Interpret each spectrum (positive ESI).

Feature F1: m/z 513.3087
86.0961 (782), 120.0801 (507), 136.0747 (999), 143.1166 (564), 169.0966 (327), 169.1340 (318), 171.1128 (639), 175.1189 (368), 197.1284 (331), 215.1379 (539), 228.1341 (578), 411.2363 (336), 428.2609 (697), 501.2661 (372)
Fragments with one fitting formula: 171.1128 C8H15N2O2+, 169.0966 C8H13N2O2+, 86.0961 C5H12N+. No formula scored well. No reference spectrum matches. tR 3.2 min.

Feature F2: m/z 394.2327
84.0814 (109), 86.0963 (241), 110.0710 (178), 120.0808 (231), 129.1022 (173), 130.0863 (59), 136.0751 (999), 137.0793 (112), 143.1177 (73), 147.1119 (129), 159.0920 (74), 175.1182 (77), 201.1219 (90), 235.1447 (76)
[M+H]+ of C20H31N3O5; a weak lead is Tyr-Leu-Val, CC(C)CC(NC(=O)C(N)Cc1ccc(O)cc1)C(=O)NC(C(=O)O)C(C)C or something close to it. tR 3.1 min.
Assigned peaks: 84.0814 = C5H10N+; 86.0963 = C5H12N+; 110.0710 = C5H8N3+; 130.0863 = C6H12NO2+; 136.0751 = C8H10NO+; 143.1177 = C7H15N2O+; 159.0920 = C10H11N2+

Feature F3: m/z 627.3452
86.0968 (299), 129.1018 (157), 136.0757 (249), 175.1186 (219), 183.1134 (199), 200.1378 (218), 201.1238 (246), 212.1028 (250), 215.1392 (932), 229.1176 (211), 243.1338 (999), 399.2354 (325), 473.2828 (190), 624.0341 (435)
Fragments with one fitting formula: 136.0757 C8H10NO+, 86.0968 C5H12N+. No formula scored well. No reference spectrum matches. tR 3.3 min.

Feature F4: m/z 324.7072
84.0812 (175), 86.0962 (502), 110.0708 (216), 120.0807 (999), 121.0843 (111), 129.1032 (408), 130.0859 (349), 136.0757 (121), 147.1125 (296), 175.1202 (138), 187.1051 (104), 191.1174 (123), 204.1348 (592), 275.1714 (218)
Fragments with one fitting formula: 110.0708 C5H8N3+, 86.0962 C5H12N+, 84.0812 C5H10N+. No formula scored well. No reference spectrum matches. tR 3.1 min.

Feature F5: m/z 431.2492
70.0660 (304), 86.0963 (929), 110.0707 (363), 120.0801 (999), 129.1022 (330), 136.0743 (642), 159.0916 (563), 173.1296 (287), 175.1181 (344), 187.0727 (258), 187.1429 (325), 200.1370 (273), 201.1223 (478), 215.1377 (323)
Ion C19H35N4O7+, likely [M+H]+ of C19H34N4O7; structure open. This scan alone may not settle the call. tR 3.2 min.
Assigned peaks: 86.0963 = C5H12N+; 110.0707 = C5H8N3+; 136.0743 = C6H8N4+•; 159.0916 = C10H11N2+; 175.1181 = C6H15N4O2+; 187.0727 = C10H9N3O+•; 187.1429 = C9H19N2O2+; 201.1223 = C9H17N2O3+; 215.1377 = C10H19N2O3+

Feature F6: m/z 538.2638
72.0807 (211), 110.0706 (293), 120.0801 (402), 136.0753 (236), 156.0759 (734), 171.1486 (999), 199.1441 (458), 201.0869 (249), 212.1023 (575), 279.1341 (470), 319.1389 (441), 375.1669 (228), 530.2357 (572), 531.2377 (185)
Fragments with one fitting formula: 171.1486 C9H19N2O+, 156.0759 C6H10N3O2+, 136.0753 C8H10NO+, 110.0706 C5H8N3+, 72.0807 C4H10N+. No formula scored well. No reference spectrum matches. tR 3.2 min.

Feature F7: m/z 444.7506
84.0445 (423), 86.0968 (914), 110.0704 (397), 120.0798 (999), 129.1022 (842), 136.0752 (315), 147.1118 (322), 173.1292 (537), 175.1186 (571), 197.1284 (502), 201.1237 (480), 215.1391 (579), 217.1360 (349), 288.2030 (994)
Fragments with one fitting formula: 136.0752 C8H10NO+, 110.0704 C5H8N3+, 86.0968 C5H12N+, 84.0445 C4H6NO+. No formula scored well. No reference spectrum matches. tR 3.3 min.

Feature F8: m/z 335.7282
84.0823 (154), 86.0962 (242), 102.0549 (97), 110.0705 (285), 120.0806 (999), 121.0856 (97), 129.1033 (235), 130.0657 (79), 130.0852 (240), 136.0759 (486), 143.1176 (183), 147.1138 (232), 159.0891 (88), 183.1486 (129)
Fragments with one fitting formula: 110.0705 C5H8N3+, 102.0549 C4H8NO2+, 86.0962 C5H12N+. No formula scored well. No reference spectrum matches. tR 3.3 min.

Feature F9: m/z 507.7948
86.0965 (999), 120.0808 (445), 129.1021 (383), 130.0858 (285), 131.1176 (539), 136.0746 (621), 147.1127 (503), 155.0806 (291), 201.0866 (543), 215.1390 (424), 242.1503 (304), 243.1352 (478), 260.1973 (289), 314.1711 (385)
Fragments with one fitting formula: 131.1176 C6H15N2O+, 130.0858 C6H12NO2+, 86.0965 C5H12N+. No formula scored well. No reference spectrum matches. tR 3.3 min.

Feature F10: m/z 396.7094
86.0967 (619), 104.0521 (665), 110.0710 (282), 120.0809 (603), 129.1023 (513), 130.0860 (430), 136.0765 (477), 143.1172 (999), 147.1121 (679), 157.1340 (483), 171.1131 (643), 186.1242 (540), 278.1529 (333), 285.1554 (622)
Fragments with one fitting formula: 130.0860 C6H12NO2+, 110.0710 C5H8N3+, 86.0967 C5H12N+. No formula scored well. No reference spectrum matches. tR 3.1 min.

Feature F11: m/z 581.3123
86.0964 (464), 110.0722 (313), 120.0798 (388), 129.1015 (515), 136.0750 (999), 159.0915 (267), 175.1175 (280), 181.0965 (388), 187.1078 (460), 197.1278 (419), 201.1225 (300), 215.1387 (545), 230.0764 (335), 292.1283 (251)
Fragments with one fitting formula: 159.0915 C10H11N2+, 86.0964 C5H12N+. No formula scored well. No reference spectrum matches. tR 3.3 min.

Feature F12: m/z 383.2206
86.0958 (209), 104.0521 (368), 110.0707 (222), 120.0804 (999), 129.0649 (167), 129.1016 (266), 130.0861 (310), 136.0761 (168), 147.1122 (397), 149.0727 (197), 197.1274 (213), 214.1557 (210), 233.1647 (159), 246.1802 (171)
Fragments with one fitting formula: 130.0861 C6H12NO2+, 110.0707 C5H8N3+, 86.0958 C5H12N+. No formula scored well. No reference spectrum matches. tR 3.3 min.

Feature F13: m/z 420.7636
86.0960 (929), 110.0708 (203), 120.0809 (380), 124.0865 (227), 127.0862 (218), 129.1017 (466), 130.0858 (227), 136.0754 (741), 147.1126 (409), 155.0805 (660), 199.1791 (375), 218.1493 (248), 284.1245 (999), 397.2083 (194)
Fragments with one fitting formula: 136.0754 C8H10NO+, 130.0858 C6H12NO2+, 127.0862 C6H11N2O+, 124.0865 C6H10N3+, 110.0708 C5H8N3+, 86.0960 C5H12N+. No formula scored well. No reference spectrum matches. tR 3.1 min.

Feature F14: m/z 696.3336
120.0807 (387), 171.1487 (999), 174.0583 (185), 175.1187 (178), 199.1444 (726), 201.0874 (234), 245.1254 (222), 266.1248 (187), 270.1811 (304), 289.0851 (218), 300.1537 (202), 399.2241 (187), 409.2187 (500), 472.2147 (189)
Fragments with one fitting formula: 171.1487 C9H19N2O+. No formula scored well. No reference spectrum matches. tR 3.2 min.

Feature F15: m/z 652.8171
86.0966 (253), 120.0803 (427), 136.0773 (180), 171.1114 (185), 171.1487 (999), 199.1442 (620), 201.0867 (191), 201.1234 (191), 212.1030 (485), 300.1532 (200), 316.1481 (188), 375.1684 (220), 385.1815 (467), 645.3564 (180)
Fragments with one fitting formula: 171.1487 C9H19N2O+, 86.0966 C5H12N+. No formula scored well. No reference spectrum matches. tR 3.2 min.

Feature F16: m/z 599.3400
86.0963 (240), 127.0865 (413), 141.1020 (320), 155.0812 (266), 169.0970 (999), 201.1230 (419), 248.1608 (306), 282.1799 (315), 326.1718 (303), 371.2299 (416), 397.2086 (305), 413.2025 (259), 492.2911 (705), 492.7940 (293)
Ion C27H47N6O9+, likely [M+H]+ of C27H46N6O9; structure open. This scan alone may not settle the call. tR 3.3 min.
Assigned peaks: 86.0963 = C5H12N+; 127.0865 = C6H11N2O+; 141.1020 = C7H13N2O+; 155.0812 = C7H11N2O2+; 169.0970 = C8H13N2O2+; 201.1230 = C9H17N2O3+; 248.1608 = C10H22N3O4+; 282.1799 = C14H24N3O3+; 413.2025 = C18H29N4O7+; 492.2911 = C22H42N3O9+

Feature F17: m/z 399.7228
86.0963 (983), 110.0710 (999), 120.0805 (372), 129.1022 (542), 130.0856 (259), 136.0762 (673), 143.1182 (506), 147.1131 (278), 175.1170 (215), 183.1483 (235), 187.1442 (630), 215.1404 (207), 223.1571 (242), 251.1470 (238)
Fragments with one fitting formula: 143.1182 C7H15N2O+, 130.0856 C6H12NO2+, 110.0710 C5H8N3+, 86.0963 C5H12N+. No formula scored well. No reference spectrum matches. tR 3.3 min.

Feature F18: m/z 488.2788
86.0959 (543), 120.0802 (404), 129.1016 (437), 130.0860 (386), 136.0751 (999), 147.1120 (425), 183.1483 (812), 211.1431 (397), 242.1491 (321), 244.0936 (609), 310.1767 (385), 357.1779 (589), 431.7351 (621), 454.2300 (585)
Fragments with one fitting formula: 136.0751 C8H10NO+, 130.0860 C6H12NO2+, 86.0959 C5H12N+. No formula scored well. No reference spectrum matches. tR 3.3 min.

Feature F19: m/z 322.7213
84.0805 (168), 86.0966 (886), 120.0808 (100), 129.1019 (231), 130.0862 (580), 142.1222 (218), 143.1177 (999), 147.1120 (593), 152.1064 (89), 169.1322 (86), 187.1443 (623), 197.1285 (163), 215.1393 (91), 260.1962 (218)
Fragments with one fitting formula: 86.0966 C5H12N+, 84.0805 C5H10N+. No formula scored well. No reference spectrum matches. tR 3.3 min.

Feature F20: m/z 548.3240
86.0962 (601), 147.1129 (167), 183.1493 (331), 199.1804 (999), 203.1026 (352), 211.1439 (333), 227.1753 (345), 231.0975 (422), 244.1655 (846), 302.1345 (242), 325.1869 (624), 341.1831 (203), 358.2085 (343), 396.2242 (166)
Tentative composition C27H50NO8S+. This spectrum alone may not be enough to confirm it. Some main peaks are unassigned, so the spectrum may be mixed. tR 3.2 min.

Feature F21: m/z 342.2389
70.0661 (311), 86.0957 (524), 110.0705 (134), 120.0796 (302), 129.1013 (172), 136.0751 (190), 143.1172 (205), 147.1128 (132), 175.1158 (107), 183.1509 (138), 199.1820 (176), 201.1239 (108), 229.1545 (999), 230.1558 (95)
[M+H]+ of C17H31N3O4; a weak lead is Ile-Pro-Leu, CCC(C)C(N)C(=O)N1CCCC1C(=O)NC(CC(C)C)C(=O)O or something close to it. tR 3.2 min.
Assigned peaks: 86.0957 = C5H12N+; 110.0705 = C5H8N3+; 136.0751 = C8H10NO+; 143.1172 = C7H15N2O+; 201.1239 = C9H17N2O3+; 229.1545 = C11H21N2O3+
Possible structures for C17H31N3O4 [M+H]+ (probability): 23% diprotin A, CCC(C)C(N)C(=O)N1CCCC1C(=O)NC(C(=O)O)C(C)CC; 8% Leu-Pro-Ile, CCC(C)C(NC(=O)C1CCCN1C(=O)C(N)CC(C)C)C(=O)O; 6% Ile-Pro-Leu, CCC(C)C(N)C(=O)N1CCCC1C(=O)NC(CC(C)C)C(=O)O; 6% CCC(C)C(N)C(=O)N1CCCC1C(=O)NC(C(=O)O)C(C)(C)C; 57% something else

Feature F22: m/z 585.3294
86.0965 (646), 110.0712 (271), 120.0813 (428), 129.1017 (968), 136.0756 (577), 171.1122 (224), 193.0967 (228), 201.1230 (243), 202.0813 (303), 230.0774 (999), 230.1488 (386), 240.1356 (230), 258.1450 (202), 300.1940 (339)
Fragments with one fitting formula: 171.1122 C8H15N2O2+, 136.0756 C8H10NO+, 110.0712 C5H8N3+, 86.0965 C5H12N+. No formula scored well. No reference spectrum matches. tR 3.3 min.

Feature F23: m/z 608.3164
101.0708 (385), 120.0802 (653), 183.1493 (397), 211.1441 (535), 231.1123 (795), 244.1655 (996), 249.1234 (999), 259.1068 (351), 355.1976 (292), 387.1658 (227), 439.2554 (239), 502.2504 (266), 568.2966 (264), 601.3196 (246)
Fragments with one fitting formula: 101.0708 C4H9N2O+. No formula scored well. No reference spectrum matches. tR 3.3 min.

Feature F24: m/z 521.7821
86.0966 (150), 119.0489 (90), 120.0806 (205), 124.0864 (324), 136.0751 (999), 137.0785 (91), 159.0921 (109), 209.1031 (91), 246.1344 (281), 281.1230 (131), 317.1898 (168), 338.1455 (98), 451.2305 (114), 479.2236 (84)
Fragments with one fitting formula: 136.0751 C8H10NO+, 124.0864 C6H10N3+, 86.0966 C5H12N+. No formula scored well. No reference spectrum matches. tR 3.2 min.

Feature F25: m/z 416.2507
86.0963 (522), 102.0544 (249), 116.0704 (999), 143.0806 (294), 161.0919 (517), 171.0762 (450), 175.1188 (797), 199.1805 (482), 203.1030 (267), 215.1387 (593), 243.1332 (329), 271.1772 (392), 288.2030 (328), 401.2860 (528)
Tentative composition C18H34N5O6+. This spectrum alone may not be enough to confirm it. tR 3.2 min.
Assigned peaks: 86.0963 = C5H12N+; 102.0544 = C4H8NO2+; 116.0704 = C5H10NO2+; 143.0806 = C6H11N2O2+; 161.0919 = C6H13N2O3+; 171.0762 = C7H11N2O3+; 175.1188 = C6H15N4O2+; 199.1805 = C11H23N2O+; 203.1030 = C8H15N2O4+; 215.1387 = C10H19N2O3+; 243.1332 = C11H19N2O4+; 288.2030 = C12H26N5O3+

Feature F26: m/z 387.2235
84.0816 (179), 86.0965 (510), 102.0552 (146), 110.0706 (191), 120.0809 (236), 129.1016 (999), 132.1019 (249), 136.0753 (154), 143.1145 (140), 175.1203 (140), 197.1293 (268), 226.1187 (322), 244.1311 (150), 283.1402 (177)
Fragments with one fitting formula: 136.0753 C8H10NO+, 132.1019 C6H14NO2+, 110.0706 C5H8N3+, 102.0552 C4H8NO2+, 86.0965 C5H12N+. No formula scored well. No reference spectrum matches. tR 3.3 min.

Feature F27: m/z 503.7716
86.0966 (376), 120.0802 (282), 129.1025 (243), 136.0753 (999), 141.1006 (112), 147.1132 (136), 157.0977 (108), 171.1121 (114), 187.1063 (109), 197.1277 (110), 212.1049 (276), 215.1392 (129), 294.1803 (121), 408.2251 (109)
Fragments with one fitting formula: 136.0753 C8H10NO+, 86.0966 C5H12N+. No formula scored well. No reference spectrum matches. tR 3.3 min.

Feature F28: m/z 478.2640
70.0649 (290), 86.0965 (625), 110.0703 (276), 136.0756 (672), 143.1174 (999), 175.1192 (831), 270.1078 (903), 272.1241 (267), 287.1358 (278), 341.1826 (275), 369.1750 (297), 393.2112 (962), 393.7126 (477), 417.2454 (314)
Tentative composition C21H37N5NaO6+. This ion alone may not settle the call. tR 3.1 min.
Assigned peaks: 70.0649 = C4H8N+; 86.0965 = C5H12N+; 110.0703 = C5H8N3+; 136.0756 = C8H10NO+; 143.1174 = C7H15N2O+; 175.1192 = C6H15N4O2+; 270.1078 = C11H16N3O5+; 287.1358 = C14H20N2NaO3+; 417.2454 = C20H34N4NaO4+

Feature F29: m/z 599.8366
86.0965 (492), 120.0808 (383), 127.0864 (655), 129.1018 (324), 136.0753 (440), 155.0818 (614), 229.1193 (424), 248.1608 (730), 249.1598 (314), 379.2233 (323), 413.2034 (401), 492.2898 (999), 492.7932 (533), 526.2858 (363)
Fragments with one fitting formula: 155.0818 C7H11N2O2+, 136.0753 C8H10NO+, 127.0864 C6H11N2O+, 86.0965 C5H12N+. No formula scored well. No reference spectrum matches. tR 3.4 min.

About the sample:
Sample origin: Mus musculus
Instrument: impact
Method: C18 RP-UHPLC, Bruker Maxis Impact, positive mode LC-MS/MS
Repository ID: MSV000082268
